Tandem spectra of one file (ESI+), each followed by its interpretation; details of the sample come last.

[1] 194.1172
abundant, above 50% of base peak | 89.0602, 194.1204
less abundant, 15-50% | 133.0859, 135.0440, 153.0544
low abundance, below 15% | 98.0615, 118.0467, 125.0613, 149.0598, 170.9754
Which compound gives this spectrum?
Mass differences fit C2H7N to 149.0598, C3H9N to 135.0440. Fragments with one fitting formula: 89.0602 C4H9O2+. RT = 52 s

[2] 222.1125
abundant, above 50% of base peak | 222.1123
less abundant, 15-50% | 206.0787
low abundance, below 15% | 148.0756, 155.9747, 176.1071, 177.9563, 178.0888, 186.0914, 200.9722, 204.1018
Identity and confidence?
Best ion formula, uncertain: C12H16NO3+. RT = 51 s

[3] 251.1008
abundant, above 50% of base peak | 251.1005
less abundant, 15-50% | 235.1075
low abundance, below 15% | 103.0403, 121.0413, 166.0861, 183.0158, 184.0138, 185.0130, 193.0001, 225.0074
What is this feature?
Best ion formula, uncertain: C10H16N2NaO4+. Another ion of the same compound would help confirm this. RT = 49 s

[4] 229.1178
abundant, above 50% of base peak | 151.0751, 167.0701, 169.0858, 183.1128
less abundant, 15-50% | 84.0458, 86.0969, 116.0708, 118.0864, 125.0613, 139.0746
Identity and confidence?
Likely formula C10H16N2O4 ([M+H]+, ion C10H17N2O4+). Estimated probability 0.81. RT = 50 s.
Assigned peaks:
183.1128 C9H15N2O2+
169.0858 C9H13O3+
167.0701 C9H11O3+
151.0751 C9H11O2+
139.0746 C8H11O2+
118.0864 C5H12NO2+
116.0708 C5H10NO2+
86.0969 C5H12N+

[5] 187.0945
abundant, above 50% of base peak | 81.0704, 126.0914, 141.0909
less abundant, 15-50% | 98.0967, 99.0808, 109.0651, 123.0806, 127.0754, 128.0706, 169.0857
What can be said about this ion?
Likely formula C9H14O4 ([M+H]+, ion C9H15O4+). Estimated probability 0.75. RT = 52 s.
Assigned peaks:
169.0857 C9H13O3+
141.0909 C8H13O2+
127.0754 C7H11O2+
109.0651 C7H9O+
99.0808 C6H11O+
81.0704 C6H9+

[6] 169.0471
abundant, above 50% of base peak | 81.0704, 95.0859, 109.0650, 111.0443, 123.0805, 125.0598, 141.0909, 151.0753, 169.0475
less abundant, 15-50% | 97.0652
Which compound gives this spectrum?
Best ion formula, uncertain: C6H10NaO4+. This scan alone may not settle the call. Some main peaks are unassigned, so the spectrum may be mixed. RT = 54 s

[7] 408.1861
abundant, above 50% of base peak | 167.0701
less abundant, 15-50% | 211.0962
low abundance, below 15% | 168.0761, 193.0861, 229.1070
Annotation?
Tentatively COc1cc(CC(O)CO)cc(OC)c1OC1OC(CO)C(O)C(O)C1O or a related isomer (C17H26O10, [M+NH4]+). Estimated probability 0.53. RT = 52 s.
Possible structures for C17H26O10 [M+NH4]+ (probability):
COc1cc(CC(O)CO)cc(OC)c1OC1OC(CO)C(O)C(O)C1O 53%
Todatriol glucoside, COc1cc(CC(O)COC2OC(CO)C(O)C(O)C2O)cc(O)c1OC 10%
COc1cc(CC(O)COC2OC(CO)C(O)C(O)C2O)cc(OC)c1O 6%
not listed 31%
Assigned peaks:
229.1070 C11H17O5+
211.0962 C11H15O4+
193.0861 C11H13O3+
167.0701 C9H11O3+

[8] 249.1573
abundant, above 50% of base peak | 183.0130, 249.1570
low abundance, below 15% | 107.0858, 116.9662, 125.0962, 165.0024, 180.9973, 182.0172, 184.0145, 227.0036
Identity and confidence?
Ion formula C12H22N2NaO2+; adduct and structure open. Another ion of the same compound would help confirm this. RT = 53 s

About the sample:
Listed for the study as a whole: Homo sapiens, environmental samples
Instrument: Orbitrap (Q-Exactive)
Preparation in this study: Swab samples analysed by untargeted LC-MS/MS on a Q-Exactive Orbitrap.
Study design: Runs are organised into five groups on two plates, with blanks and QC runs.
Material: swab
